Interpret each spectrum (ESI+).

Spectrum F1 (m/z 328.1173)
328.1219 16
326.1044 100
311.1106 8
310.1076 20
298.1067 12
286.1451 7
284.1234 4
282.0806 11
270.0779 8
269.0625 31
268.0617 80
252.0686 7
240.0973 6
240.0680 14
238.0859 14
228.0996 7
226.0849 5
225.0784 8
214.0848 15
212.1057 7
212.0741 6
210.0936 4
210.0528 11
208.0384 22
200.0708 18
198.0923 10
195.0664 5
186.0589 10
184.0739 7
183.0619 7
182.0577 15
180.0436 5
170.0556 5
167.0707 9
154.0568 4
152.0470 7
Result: Ion C18H18NO5+, likely [M+H]+ of C18H17NO5; structure open. Retention 2.8 min.
Peaks: m/z 167.0707 C9H11O3+; m/z 182.0577 C9H10O4+•; m/z 195.0664 C10H11O4+; m/z 198.0923 C13H12NO+; m/z 200.0708 C12H10NO2+; m/z 210.0528 C10H10O5+•; m/z 212.1057 C14H14NO+; m/z 214.0848 C10H14O5+•; m/z 226.0849 C14H12NO2+; m/z 238.0859 C15H12NO2+; m/z 268.0617 C15H10NO4+; m/z 270.0779 C15H12NO4+; m/z 298.1067 C17H16NO4+; m/z 310.1076 C18H16NO4+; m/z 328.1219 C18H18NO5+ precursor

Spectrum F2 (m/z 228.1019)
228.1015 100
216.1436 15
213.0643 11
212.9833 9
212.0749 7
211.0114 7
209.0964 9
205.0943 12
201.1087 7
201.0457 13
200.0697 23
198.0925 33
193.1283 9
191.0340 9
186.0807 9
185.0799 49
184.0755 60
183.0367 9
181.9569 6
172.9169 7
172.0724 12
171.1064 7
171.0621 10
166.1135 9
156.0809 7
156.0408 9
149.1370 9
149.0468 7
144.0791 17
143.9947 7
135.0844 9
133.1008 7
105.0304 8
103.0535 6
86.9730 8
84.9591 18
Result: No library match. No formula scored well. Precursor loses C2H4 to 200.0697, CH2O to 198.0925. Low-mass fragments fit 156.0809 C11H10N+. Retention 2.8 min.

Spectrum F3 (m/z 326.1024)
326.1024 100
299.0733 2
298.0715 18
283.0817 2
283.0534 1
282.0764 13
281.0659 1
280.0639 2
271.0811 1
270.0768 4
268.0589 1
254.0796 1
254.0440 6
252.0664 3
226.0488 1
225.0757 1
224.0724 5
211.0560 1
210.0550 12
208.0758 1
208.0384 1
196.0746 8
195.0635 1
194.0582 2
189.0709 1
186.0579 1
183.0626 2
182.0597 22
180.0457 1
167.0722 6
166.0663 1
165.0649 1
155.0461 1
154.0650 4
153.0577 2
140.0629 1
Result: Ion C18H16NO5+, likely [M+H]+ of C18H15NO5; structure open. Retention 2.8 min.
Peaks: m/z 154.0650 C11H8N+; m/z 166.0663 C12H8N+; m/z 167.0722 C12H9N+•; m/z 182.0597 C12H8NO+; m/z 196.0746 C13H10NO+; m/z 208.0758 C14H10NO+; m/z 210.0550 C13H8NO2+; m/z 224.0724 C14H10NO2+; m/z 226.0488 C13H8NO3+; m/z 252.0664 C15H10NO3+; m/z 254.0440 C14H8NO4+; m/z 270.0768 C15H12NO4+; m/z 282.0764 C16H12NO4+; m/z 298.0715 C16H12NO5+; m/z 326.1024 C18H16NO5+ precursor

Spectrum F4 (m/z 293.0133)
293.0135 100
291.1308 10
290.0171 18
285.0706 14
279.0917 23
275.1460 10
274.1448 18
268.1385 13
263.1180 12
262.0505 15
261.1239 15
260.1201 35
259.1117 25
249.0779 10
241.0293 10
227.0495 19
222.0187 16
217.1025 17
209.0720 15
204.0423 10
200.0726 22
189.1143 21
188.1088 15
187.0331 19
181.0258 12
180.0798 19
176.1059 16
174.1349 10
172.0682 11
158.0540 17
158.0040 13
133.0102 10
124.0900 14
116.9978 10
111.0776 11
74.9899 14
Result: Ion formula C9H10N4NaO2S2+; adduct and structure open. This ion alone may not settle the call. Much of the strong signal is not assigned to this ion. Retention 2.8 min.

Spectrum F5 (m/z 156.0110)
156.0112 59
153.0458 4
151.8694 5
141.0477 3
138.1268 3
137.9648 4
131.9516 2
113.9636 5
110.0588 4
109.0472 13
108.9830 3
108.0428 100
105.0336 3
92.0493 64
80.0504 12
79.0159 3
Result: Tentative composition C6H6NO2S+. This spectrum alone may not be enough to confirm it. Retention 3.0 min.

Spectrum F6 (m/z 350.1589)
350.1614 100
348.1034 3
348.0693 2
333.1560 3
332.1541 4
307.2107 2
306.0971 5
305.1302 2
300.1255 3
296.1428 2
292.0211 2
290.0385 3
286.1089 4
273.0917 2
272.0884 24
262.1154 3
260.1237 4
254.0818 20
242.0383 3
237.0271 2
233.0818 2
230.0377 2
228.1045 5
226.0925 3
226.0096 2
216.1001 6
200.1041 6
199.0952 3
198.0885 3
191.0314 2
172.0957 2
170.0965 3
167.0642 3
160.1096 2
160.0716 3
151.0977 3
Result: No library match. No formula scored well. Precursor loses C6H12O6 to 170.0965. Low-mass fragments fit 170.0965 C12H12N+. Retention 3.1 min.

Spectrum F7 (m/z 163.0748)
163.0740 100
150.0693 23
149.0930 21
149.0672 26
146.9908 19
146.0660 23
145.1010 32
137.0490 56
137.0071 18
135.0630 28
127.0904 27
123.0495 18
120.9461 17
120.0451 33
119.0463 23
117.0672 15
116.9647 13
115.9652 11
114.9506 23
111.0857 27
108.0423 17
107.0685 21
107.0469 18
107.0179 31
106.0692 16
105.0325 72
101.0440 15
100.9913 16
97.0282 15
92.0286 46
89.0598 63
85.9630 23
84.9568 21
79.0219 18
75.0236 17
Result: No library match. No formula scored well. Low-mass fragments fit 89.0598 C4H9O2+. Retention 3.1 min.

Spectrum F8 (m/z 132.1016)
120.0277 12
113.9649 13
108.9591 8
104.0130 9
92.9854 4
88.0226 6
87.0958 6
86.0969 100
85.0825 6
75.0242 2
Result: [M+H]+ of C6H13NO2; a weak lead is Leucine, CC(C)CC(N)C(=O)O or something close to it. Class: Carboxylic acids and derivatives. This scan alone may not settle the call. Retention 3.1 min.
Peaks: m/z 86.0969 C5H12N+
Candidates for C6H13NO2 [M+H]+, with the chance of each: 56% Leucine, CC(C)CC(N)C(=O)O; 6% Isoleucine, CCC(C)C(N)C(=O)O; 38% something else

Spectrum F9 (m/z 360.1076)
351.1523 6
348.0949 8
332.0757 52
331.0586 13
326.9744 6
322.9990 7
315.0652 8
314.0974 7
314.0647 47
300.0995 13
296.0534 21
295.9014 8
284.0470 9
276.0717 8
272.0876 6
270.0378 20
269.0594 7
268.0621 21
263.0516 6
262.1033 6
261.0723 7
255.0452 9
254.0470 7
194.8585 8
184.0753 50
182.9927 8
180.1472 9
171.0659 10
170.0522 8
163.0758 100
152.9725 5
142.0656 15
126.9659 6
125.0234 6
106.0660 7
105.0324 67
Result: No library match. No formula scored well. Precursor loses C2H4 to 332.0757, C2H6O to 314.0647, C6H8O6 to 184.0753. Low-mass fragments fit 142.0656 C10H8N+, 106.0660 C7H8N+. Retention 3.2 min.

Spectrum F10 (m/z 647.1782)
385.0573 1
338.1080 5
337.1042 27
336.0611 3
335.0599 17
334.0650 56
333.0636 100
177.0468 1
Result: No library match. Tentative formulas, best first: C34H31O13+ 0.21. Retention 3.2 min.

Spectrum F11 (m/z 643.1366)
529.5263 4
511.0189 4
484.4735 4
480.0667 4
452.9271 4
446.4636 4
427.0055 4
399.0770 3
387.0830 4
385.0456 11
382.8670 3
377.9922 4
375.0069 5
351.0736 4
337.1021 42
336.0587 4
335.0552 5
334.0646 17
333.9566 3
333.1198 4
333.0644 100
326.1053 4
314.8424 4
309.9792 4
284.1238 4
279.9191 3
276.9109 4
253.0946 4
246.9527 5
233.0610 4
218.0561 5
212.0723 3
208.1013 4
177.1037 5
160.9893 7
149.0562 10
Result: Ion formula C24H28N8NaO8S2+; adduct and structure open. This scan alone may not settle the call. Retention 3.2 min.
Peaks: m/z 177.1037 C10H13N2O+

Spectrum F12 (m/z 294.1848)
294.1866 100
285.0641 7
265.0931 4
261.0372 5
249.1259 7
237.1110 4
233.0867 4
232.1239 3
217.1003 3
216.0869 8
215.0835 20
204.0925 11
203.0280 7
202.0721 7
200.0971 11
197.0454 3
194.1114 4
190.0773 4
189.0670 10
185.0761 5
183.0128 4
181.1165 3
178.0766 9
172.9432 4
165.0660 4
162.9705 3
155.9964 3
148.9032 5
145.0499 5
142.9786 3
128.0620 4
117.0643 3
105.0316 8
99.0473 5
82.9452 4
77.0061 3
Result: Tentative composition C20H24NO+. Retention 3.3 min.

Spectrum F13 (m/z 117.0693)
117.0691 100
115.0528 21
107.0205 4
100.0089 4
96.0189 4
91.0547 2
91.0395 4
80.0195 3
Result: Ion formula C9H9+; adduct and structure open. This scan alone may not settle the call. Retention 3.4 min.

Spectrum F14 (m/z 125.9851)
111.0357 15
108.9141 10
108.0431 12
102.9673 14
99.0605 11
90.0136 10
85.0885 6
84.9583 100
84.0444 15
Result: Probably not a sample metabolite as such: calcium adduct ion, CaC3H4NO2+. Retention 3.5 min.

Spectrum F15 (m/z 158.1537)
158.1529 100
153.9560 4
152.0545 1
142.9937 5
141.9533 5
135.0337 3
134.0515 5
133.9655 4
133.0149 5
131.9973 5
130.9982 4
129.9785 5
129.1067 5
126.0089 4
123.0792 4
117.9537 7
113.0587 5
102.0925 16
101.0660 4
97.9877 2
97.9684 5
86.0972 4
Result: Ion formula C9H20NO+; adduct and structure open. This scan alone may not settle the call. Retention 3.8 min.

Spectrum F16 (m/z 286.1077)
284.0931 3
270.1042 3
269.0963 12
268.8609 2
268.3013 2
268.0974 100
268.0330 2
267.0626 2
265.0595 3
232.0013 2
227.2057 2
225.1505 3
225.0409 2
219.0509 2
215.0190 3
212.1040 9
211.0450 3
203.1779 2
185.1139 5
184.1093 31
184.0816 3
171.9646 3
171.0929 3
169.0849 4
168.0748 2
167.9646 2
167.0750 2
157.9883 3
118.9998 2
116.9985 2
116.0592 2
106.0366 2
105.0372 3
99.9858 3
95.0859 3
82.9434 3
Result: [M+H]+ of C16H15NO4, probably Coumarin 343, O=C(O)c1cc2cc3c4c(c2oc1=O)CCCN4CCC3. Class: Coumarins and derivatives. Retention 3.9 min.
Peaks: m/z 268.0974 C16H14NO3+
Candidates for C16H15NO4 [M+H]+, with the chance of each: 80% Coumarin 343, O=C(O)c1cc2cc3c4c(c2oc1=O)CCCN4CCC3; 20% something else

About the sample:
Acquired on: maXis
Preparation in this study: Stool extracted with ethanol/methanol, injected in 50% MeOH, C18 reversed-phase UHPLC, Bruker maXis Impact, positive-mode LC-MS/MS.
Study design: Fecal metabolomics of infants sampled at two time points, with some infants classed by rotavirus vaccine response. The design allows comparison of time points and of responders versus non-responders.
Run type: pooled QC
Title: CMI - UVA Fecal Metabolomics 10.11.2018
